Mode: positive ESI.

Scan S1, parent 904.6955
95.000:6%
100.962:6%
101.096:8% "C6H13O+"
115.112:80% "C7H15O+"
117.091:58% "C6H13O2+"
153.913:6%
173.154:100% "C10H21O2+"
175.133:10% "C9H19O3+"
199.241:6%
232.894:6%
321.702:7%
365.020:7%
379.664:6%
419.249:6%
444.747:6%
450.122:6%
709.795:6%
710.146:6%
880.214:7%
Annotation?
Ion formula probably C46H98NO15+. Estimated probability 0.66. Elutes at 7.6 min.
Possible structures for C46H94O15 [M+NH4]+ (probability): CCCCOCC(C)OCC(C)OCC(C)OCC(C)OCC(C)OCC(C)OCC(C)OCC(C)OCC(C)OCC(C)OCC(C)OCC(C)OCC(C)OCC(C)O 43%; CCCCOC(C)COC(C)COC(C)COC(C)COC(C)COC(C)COC(C)COC(C)COC(C)COC(C)COC(C)COC(C)COC(C)COC(C)CO 9%; something else 48%

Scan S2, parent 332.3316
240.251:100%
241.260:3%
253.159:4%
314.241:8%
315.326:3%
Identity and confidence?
Ion formula probably C23H42N+. Some main peaks are unassigned, so the spectrum may be mixed. Elutes at 8.6 min.

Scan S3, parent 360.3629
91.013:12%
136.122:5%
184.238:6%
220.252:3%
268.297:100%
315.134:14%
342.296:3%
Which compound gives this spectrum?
Ion formula probably C25H46N+. Some main peaks are unassigned, so the spectrum may be mixed. Elutes at 8.6 min.

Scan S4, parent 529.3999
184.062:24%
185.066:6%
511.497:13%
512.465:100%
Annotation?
Ion formula probably C32H53N2O4+. A better scan would help confirm this. Some main peaks are unassigned, so the spectrum may be mixed. Elutes at 8.0 min.

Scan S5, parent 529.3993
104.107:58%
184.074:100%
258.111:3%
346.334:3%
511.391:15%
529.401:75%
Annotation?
Losses from the precursor: H2O to 511.391. Ranked ion formulas (unconfirmed): C32H53N2O4+ (94% of fragment height). If C32H53N2O4+: fragments: 511.391 C32H51N2O3+, 104.107 C5H14NO+. Elutes at 8.2 min.

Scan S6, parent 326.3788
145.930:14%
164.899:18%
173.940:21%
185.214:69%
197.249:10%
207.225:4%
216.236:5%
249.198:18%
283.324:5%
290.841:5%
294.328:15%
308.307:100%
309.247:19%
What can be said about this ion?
Ion formula probably C22H48N+. Some main peaks are unassigned, so the spectrum may be mixed. Elutes at 8.0 min.

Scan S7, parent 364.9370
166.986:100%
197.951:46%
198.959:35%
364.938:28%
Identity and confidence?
Reads as inorganic or metal-containing ion. Estimated probability 0.80. Elutes at 7.9 min.

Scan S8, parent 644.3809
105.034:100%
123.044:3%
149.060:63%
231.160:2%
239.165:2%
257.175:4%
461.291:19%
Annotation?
Ranked ion formulas (unconfirmed): C36H54NO9+ (97% of fragment height). If C36H54NO9+: main product ions: 461.291 C27H41O6+, 149.060 C9H9O2+, 105.034 C7H5O+. Elutes at 8.1 min.

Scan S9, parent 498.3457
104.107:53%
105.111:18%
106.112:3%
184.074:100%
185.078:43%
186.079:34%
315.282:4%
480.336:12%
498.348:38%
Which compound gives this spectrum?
Ion formula probably C24H51NO7P+. The selected precursor is its M+2 isotope peak. Estimated probability 0.63. Elutes at 7.7 min.

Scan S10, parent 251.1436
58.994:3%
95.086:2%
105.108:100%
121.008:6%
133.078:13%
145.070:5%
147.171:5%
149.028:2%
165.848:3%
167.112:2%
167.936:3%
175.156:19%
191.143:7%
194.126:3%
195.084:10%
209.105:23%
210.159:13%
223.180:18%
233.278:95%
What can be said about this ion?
Ion formula C18H19O+; adduct and structure open. A better scan would help confirm this. Some main peaks are unassigned, so the spectrum may be mixed. Elutes at 8.6 min.

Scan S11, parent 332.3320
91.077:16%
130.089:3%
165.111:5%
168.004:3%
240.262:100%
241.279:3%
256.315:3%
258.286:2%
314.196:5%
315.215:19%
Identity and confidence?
Ion formula probably C23H42N+. A better scan would help confirm this. Some main peaks are unassigned, so the spectrum may be mixed. Elutes at 7.4 min.

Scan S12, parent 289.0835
96.081:2% "C6H10N+"
106.086:11%
136.023:1% "C7H6NS+"
140.053:1% "C7H10NS+"
148.021:1% "C8H6NS+"
154.069:3% "C8H12NS+"
182.010:3% "C8H8NS2+"
207.005:11% "C9H7N2S2+ (C6H10 lost)"
228.085:1% "C14H14NS+ (CH3NS lost)"
253.217:4%
255.096:10% "C15H15N2S+ (H2S lost)"
256.104:1% "C15H16N2S+•"
272.057:9% "C15H14NS2+ (NH3 lost)"
289.083:100% "C15H17N2S2+ precursor"
What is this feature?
Ion formula probably C15H17N2S2+. Estimated probability 0.66. Elutes at 7.5 min.

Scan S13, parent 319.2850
97.101:6% "C7H13+"
99.117:3%
107.070:8% "C4H11O3+"
113.133:2%
133.086:60%
151.097:100% "C6H15O4+"
291.099:2%
301.289:3%
Annotation?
Ion C18H39O4+, likely [M+H]+ of C18H38O4; structure open. Likely class: Organooxygen compounds. Estimated probability 0.98. Elutes at 8.0 min.
Possible structures for C18H38O4 [M+H]+ (probability): Triethylene Glycol Monododecyl Ether, CCCCCCCCCCCCOCCOCCOCCO 30%; something else 70%

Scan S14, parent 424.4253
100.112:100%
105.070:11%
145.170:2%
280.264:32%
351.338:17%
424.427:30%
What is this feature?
Fragments with one fitting formula: 105.070 C8H9+, 100.112 C6H14N+. Ranked ion formulas (unconfirmed): C26H54N3O+ (100% of fragment height). Elutes at 8.4 min.

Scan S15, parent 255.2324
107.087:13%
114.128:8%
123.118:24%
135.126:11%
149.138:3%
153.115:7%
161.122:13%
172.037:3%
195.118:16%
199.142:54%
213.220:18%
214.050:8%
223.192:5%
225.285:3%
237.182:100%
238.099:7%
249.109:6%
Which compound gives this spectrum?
Ion formula C16H31O2+; adduct and structure open. A better scan would help confirm this. Some main peaks are unassigned, so the spectrum may be mixed. Elutes at 8.6 min.

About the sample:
Organism or sample type: Homo sapiens
MS platform: LTQ Orbitrap Velos
This injection: strain: HEK293T-ACE2; material: cells; treatment: SARS-CoV-2 infection (USA-WA1/2020)
Data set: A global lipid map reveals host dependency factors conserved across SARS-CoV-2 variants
